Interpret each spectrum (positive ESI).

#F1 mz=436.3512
strong (>10%)	124.9998 [C2H6O4P+], 184.0733 [C5H15NO4P+], 436.3543 [C23H51NO4P+ (precursor)]
weak (<10%)	154.1228 [C9H16NO+], 166.0626, 171.1494
Assignment: Best ion formula, uncertain: C23H51NO4P+. This scan alone may not settle the call. (p = 0.56). Observed at 1488 s.
Structure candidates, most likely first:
  2-[hydroxy(octadecoxy)phosphoryl]oxyethyl-trimethylazanium, CCCCCCCCCCCCCCCCCCOP(=O)([O-])OCC[N+](C)(C)C as [M+H]+ (26%)
  CCCCCCCCCCCCCCCCC(C)OP(=O)(O)OCC[N+](C)(C)C as [M+H]+ (3%)
  none of these (71%)

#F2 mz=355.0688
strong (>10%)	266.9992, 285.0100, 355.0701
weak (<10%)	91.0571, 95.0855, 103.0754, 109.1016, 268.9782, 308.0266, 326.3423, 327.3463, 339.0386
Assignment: Likely siloxane background ion. (p = 0.95). Observed at 1501 s.

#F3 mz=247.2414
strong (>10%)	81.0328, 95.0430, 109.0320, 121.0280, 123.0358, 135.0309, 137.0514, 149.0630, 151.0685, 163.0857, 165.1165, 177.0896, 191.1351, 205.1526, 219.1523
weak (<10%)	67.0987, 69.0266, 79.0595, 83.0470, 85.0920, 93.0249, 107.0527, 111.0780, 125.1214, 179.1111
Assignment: The ion is C18H31+. This scan alone may not settle the call. Some main peaks are unassigned, so the spectrum may be mixed. Observed at 1524 s.

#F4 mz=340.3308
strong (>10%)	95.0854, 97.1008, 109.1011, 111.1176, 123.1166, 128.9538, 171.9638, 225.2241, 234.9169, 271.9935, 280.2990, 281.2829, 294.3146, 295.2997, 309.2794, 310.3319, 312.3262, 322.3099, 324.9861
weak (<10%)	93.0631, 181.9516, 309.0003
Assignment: By mass alone: 123.1166 C9H15+, 111.1176 C8H15+, 109.1011 C8H13+, 97.1008 C7H13+, 95.0854 C7H11+. Observed at 1526 s.

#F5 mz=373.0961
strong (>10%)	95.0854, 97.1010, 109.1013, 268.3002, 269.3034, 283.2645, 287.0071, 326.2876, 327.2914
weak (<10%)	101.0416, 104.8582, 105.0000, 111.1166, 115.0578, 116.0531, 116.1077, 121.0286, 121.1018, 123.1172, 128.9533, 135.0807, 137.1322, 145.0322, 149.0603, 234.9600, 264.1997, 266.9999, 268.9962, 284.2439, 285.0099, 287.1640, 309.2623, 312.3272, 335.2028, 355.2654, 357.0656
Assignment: By mass alone: 123.1172 C9H15+, 109.1013 C8H13+, 97.1010 C7H13+, 95.0854 C7H11+. Observed at 1531 s.

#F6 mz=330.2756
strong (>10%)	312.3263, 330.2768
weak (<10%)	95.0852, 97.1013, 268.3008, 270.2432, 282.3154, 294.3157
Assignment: The ion is C20H37NNaO+. Another ion of the same compound would help confirm this. Observed at 1545 s.

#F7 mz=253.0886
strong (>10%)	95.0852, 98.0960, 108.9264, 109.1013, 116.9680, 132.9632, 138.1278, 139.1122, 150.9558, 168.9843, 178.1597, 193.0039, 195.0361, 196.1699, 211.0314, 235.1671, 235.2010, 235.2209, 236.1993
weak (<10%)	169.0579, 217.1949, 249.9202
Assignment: By mass alone: 139.1122 C9H15O+, 109.1013 C8H13+, 95.0852 C7H11+. Observed at 1554 s.

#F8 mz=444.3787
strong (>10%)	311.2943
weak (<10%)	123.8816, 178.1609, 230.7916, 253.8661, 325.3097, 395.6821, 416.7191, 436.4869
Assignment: Candidate ion formulas, none certain: C24H50N3O4+ 0.32. Observed at 1575 s.

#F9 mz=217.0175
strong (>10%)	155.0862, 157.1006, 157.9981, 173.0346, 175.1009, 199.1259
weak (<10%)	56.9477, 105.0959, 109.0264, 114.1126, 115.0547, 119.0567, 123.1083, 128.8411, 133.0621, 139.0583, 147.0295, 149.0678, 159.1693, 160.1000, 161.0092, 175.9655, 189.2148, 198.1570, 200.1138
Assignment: No annotation. Observed at 1577 s.

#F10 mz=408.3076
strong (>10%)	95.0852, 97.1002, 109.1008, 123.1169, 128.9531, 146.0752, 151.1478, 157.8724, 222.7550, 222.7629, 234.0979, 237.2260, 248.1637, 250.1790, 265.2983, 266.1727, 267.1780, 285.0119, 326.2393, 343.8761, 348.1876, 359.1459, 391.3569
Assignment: By mass alone: 151.1478 C11H19+, 123.1169 C9H15+, 109.1008 C8H13+, 95.0852 C7H11+. Observed at 1580 s.

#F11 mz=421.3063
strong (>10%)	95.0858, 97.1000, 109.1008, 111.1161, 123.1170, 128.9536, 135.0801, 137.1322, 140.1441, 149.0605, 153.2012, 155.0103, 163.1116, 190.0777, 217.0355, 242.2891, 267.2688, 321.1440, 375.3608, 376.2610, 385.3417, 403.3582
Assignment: By mass alone: 140.1441 C9H18N+, 137.1322 C10H17+, 123.1170 C9H15+, 109.1008 C8H13+, 95.0858 C7H11+. Observed at 1595 s.

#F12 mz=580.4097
strong (>10%)	412.2961 [C25H38N3O2+], 440.2910 [C26H38N3O3+], 496.3532 [C30H46N3O3+ (loss of C5H8O)]
weak (<10%)	353.1897, 356.2336, 384.2293, 395.2701, 422.2820, 478.3390, 562.3990, 580.4080 [C35H54N3O4+ (precursor)]
Assignment: Best ion formula, uncertain: C35H54N3O4+. (p = 0.64). Observed at 1597 s.

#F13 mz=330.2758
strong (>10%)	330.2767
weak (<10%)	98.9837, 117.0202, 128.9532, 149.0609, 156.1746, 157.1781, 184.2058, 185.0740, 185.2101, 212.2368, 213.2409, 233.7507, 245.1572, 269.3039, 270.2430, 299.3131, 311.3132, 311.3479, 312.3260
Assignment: The ion is C20H37NNaO+. Another ion of the same compound would help confirm this. Observed at 1611 s.

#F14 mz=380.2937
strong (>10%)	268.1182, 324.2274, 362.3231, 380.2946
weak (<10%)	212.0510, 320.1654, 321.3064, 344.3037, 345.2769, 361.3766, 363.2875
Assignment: The ion is C26H38NO+. This scan alone may not settle the call. Some main peaks are unassigned, so the spectrum may be mixed. Observed at 1622 s.

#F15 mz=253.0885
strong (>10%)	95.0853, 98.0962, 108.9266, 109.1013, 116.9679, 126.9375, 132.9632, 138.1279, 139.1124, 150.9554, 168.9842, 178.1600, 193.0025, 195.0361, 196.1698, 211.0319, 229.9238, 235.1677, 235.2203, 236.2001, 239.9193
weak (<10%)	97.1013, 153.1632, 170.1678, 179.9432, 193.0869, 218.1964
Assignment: By mass alone: 139.1124 C9H15O+, 109.1013 C8H13+, 97.1013 C7H13+, 95.0853 C7H11+. Observed at 1628 s.

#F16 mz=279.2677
strong (>10%)	261.2578 [C19H33+ (loss of H2O)], 279.2681 [C19H35O+ (precursor)]
weak (<10%)	93.0697, 95.0853 [C7H11+], 97.0647 [C6H9O+], 97.1010 [C7H13+], 99.0801, 107.0854 [C8H11+], 109.1011 [C8H13+], 111.0804 [C7H11O+], 111.1168 [C8H15+], 113.0966, 121.1012 [C9H13+], 123.1168 [C9H15+], 125.0962 [C8H13O+], 125.1325 [C9H17+], 127.1118, 135.1169 [C10H15+], 137.1327 [C10H17+], 139.1120 [C9H15O+], 141.1276, 149.0233, 149.1326 [C11H17+], 151.1484 [C11H19+], 153.1275 [C10H17O+], 155.1431, 163.1482 [C12H19+], 165.1639 [C12H21+], 167.1434, 177.1638 [C13H21+], 179.1797 [C13H23+], 191.1797 [C14H23+ (loss of C5H12O)], 205.1954 [C15H25+ (loss of C4H10O)], 209.1897, 219.2112, 262.2238
Assignment: Tentatively the lipid FA 19:1 (C19H36O2, [M+H-H2O]+). (p = 0.52). Observed at 1645 s.

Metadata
Species: Homo sapiens
MS platform: LTQ Orbitrap Velos
Treatment: MERS-CoV delta4b mutant infection
Time: 12 hours
Material: Calu-3 2B4 cells
Method: lipidomics, positive mode
Dataset: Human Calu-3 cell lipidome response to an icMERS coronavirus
